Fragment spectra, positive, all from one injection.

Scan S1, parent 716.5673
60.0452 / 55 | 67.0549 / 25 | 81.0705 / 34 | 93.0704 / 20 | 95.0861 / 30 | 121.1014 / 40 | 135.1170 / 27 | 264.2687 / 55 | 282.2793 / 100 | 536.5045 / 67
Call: Low-mass fragments fit 135.1170 C10H15+, 121.1014 C9H13+, 95.0861 C7H11+, 93.0704 C7H9+, 81.0705 C6H9+, 67.0549 C5H7+, 60.0452 C2H6NO+. Eluted at 9.2 min.

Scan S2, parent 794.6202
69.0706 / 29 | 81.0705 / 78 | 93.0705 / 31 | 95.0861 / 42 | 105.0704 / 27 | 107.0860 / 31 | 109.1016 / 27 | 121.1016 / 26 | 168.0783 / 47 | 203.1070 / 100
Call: Low-mass fragments fit 121.1016 C9H13+, 109.1016 C8H13+, 107.0860 C8H11+, 105.0704 C8H9+, 95.0861 C7H11+, 93.0705 C7H9+, 81.0705 C6H9+, 69.0706 C5H9+. Eluted at 9.2 min.

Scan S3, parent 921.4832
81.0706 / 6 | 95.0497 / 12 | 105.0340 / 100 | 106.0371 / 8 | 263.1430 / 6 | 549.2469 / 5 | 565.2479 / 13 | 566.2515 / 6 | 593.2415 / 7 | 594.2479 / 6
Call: Low-mass fragments fit 95.0497 C6H7O+, 81.0706 C6H9+. Eluted at 9.1 min.

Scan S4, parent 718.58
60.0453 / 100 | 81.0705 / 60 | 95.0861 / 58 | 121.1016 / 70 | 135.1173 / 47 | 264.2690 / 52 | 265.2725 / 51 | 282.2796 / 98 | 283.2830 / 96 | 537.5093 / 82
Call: Low-mass fragments fit 135.1173 C10H15+, 121.1016 C9H13+, 95.0861 C7H11+, 81.0705 C6H9+, 60.0453 C2H6NO+. Eluted at 9.1 min.

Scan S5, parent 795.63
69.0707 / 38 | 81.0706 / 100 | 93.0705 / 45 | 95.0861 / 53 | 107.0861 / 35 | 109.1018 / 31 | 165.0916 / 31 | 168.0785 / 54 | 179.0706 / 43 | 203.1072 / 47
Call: Low-mass fragments fit 109.1018 C8H13+, 107.0861 C8H11+, 95.0861 C7H11+, 93.0705 C7H9+, 81.0706 C6H9+, 69.0707 C5H9+. Eluted at 9.1 min.

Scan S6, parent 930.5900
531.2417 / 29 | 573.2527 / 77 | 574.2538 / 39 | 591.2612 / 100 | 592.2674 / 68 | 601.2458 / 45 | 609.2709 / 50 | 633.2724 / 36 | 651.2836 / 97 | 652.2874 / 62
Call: Unknown. Eluted at 9.1 min.

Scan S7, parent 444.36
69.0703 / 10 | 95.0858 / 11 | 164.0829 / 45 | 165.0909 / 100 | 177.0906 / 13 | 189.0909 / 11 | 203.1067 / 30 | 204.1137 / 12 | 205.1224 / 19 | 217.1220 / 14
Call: Low-mass fragments fit 95.0858 C7H11+, 69.0703 C5H9+. Eluted at 9.3 min.

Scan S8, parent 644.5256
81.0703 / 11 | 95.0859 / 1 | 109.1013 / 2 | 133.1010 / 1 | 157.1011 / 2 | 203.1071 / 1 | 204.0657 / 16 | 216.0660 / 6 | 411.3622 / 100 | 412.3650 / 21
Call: Low-mass fragments fit 81.0703 C6H9+. Eluted at 9.3 min.

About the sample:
Organism or sample type: Euphorbiaceae
Mass spectrometer: Q-Exactive Plus
Study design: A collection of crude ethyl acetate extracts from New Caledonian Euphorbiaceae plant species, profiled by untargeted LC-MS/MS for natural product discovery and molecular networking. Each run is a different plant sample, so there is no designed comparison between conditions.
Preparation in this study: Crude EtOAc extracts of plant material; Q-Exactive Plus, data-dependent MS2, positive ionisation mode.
Material: plant crude extract
Setting: New Caledonia
Method: Q-Exactive Plus, ddMS2, positive mode
Extract: ethyl acetate
Study: New Caledonian Euphorbiaceae part1
